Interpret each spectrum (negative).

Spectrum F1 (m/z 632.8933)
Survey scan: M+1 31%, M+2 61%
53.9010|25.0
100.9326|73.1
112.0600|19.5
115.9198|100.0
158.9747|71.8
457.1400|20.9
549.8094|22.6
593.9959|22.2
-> Likely inorganic or metal-containing ion. (p = 0.65). Retention time: 7.1 min. CE 30.

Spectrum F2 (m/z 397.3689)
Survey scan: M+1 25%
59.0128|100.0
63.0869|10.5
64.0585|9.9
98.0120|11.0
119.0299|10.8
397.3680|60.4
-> Best ion formula, uncertain: C25H49O3-. (p = 0.70). Retention time: 7.1 min. CE 30.

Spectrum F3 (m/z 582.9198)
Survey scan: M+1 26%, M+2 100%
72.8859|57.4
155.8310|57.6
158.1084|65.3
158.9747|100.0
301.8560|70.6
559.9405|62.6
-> Likely inorganic or metal-containing ion. (p = 0.65). Retention time: 7.1 min. CE 30.

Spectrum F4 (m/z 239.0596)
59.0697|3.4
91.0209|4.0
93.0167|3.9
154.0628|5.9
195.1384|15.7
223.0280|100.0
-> Ranked ion formulas (unconfirmed): C8H15O6S-, score 0.61; C11H12ClN2O2-, score 0.11. Top candidate: [M-H]- of C8H16O6S. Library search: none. Retention time: 7.1 min. CE 30.

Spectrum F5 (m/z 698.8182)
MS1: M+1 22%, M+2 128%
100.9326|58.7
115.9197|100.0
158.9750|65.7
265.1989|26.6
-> Likely inorganic or metal-containing ion. (p = 0.65). Retention time: 7.1 min. CE 30.

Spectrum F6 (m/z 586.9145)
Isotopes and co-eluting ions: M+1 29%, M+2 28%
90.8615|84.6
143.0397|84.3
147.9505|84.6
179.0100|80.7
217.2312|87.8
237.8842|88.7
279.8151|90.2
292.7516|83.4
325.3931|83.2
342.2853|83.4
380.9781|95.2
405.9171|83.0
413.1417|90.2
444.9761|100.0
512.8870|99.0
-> Likely inorganic or metal-containing ion. (p = 0.65). Retention time: 7.2 min. CE 30.

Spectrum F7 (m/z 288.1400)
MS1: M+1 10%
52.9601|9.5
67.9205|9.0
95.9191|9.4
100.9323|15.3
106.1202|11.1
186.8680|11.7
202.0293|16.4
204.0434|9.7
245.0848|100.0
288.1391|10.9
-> Ranked ion formulas (unconfirmed): C20H18NO-, score 0.79. Top candidate: [M-H]- of C20H19NO. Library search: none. Retention time: 7.2 min. CE 30.

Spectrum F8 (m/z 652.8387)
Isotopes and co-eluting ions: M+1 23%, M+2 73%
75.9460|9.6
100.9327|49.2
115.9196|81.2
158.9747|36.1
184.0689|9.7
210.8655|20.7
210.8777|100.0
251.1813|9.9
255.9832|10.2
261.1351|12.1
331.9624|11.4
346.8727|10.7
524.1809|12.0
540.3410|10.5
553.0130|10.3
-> Likely inorganic or metal-containing ion. (p = 0.65). Retention time: 7.2 min. CE 30.

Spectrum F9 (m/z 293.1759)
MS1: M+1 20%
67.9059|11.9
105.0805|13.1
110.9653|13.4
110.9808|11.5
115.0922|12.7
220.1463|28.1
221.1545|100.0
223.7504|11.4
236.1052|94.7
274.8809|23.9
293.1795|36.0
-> Ion C17H25O4-, likely [M-H]- of C17H26O4; structure open. A better scan would help confirm this. (p = 0.75). Retention time: 7.2 min. CE 30.

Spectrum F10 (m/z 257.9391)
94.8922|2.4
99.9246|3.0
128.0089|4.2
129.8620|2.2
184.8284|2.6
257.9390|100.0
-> Likely inorganic or metal-containing ion. (p = 0.65). Retention time: 7.2 min. CE 30.

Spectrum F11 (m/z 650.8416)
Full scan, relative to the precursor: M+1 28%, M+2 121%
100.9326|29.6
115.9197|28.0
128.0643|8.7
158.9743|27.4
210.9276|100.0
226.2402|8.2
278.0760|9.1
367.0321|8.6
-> Likely inorganic or metal-containing ion. (p = 0.65). Retention time: 7.2 min. CE 30.

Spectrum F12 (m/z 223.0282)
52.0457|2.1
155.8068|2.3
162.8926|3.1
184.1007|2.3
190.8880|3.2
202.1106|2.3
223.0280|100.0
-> Likely inorganic or metal-containing ion. A better scan would help confirm this. (p = 0.78). Retention time: 7.2 min. CE 30.

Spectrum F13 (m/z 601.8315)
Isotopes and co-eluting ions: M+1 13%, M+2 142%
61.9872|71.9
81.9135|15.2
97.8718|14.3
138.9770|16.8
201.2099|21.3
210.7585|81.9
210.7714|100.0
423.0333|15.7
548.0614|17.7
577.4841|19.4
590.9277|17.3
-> Likely inorganic or metal-containing ion. (p = 0.65). Retention time: 7.2 min. CE 30.

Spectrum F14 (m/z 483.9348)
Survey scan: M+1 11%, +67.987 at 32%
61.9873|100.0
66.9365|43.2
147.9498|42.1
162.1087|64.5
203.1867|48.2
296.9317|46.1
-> Likely inorganic or metal-containing ion. (p = 0.65). Retention time: 7.2 min. CE 30.

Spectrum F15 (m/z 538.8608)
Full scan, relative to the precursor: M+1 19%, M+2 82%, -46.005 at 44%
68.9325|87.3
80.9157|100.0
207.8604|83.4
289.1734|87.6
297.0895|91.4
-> Likely inorganic or metal-containing ion. (p = 0.65). Retention time: 7.2 min. CE 30.

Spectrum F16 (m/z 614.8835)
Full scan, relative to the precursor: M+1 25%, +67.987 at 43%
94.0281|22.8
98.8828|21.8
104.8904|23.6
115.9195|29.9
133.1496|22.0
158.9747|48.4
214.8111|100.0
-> Likely inorganic or metal-containing ion. (p = 0.65). Retention time: 7.2 min. CE 30.

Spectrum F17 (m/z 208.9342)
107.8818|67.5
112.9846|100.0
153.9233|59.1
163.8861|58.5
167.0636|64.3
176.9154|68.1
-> Likely inorganic or metal-containing ion. (p = 0.65). Retention time: 7.2 min. CE 30.

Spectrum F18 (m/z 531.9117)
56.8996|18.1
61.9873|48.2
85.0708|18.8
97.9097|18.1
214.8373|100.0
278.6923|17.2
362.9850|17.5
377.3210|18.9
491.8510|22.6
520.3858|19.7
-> Likely inorganic or metal-containing ion. (p = 0.65). Retention time: 7.2 min. CE 30.

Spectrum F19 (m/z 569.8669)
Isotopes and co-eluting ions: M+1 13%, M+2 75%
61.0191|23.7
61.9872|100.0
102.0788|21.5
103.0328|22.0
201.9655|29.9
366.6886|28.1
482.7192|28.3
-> Likely inorganic or metal-containing ion. (p = 0.65). Retention time: 7.3 min. CE 30.

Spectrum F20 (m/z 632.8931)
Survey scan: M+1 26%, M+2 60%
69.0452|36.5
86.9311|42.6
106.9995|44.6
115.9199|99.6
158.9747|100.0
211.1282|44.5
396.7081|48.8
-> Likely inorganic or metal-containing ion. (p = 0.65). Retention time: 7.3 min. CE 30.

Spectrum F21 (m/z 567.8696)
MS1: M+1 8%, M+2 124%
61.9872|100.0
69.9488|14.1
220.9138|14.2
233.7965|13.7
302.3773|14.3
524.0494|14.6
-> Likely inorganic or metal-containing ion. (p = 0.65). Retention time: 7.3 min. CE 30.

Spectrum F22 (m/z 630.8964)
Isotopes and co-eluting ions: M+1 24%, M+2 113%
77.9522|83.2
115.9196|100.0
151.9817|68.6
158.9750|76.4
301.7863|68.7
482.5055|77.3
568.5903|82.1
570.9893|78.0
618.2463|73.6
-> Likely inorganic or metal-containing ion. (p = 0.65). Retention time: 7.3 min. CE 30.

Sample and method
Instrument: Thermo Q Exactive HF-X Orbitrap
Preparation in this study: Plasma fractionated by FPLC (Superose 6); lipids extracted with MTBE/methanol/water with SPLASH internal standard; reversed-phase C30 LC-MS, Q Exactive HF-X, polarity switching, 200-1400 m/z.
Run type: pooled QC
Method: reversed phase C30, polarity switching
Sample metadata: sec fraction: QC Pool; sample source: Plasma VLDL Fraction; material: Blood (plasma)
Title: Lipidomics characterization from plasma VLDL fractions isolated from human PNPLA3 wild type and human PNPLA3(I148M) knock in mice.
